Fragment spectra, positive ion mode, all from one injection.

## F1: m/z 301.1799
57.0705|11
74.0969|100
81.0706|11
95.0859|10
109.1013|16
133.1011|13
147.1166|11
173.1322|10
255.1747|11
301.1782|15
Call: Losses from the precursor: CH2O2 to 255.1747. By mass alone: 109.1013 C8H13+, 95.0859 C7H11+, 74.0969 C4H12N+. Retention 33 s.

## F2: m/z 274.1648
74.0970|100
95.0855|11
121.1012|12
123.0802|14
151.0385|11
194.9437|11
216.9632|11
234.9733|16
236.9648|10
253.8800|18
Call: Ion formula probably C13H24NO5+. Estimated probability 0.63. Retention 35 s.
Assigned peaks: 74.0970 C4H12N+; 95.0855 C7H11+; 123.0802 C8H11O+

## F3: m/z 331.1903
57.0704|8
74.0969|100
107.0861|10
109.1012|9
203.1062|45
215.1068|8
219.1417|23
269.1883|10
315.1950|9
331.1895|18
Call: Likely formula C20H26O4 ([M+H]+, ion C20H27O4+). Some main peaks are unassigned, so the spectrum may be mixed. Retention 33 s.

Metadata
Source given for the study: environmental samples
Instrument: Q Exactive HF
Preparation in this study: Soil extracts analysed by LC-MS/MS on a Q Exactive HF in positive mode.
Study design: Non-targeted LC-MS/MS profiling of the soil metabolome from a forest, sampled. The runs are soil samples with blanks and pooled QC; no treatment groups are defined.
Setting: forest
Method: positive mode LC-MS/MS, Q Exactive HF
Material: forest soil
Dataset: Tuebingen Forest Soil Meta-Metabolome
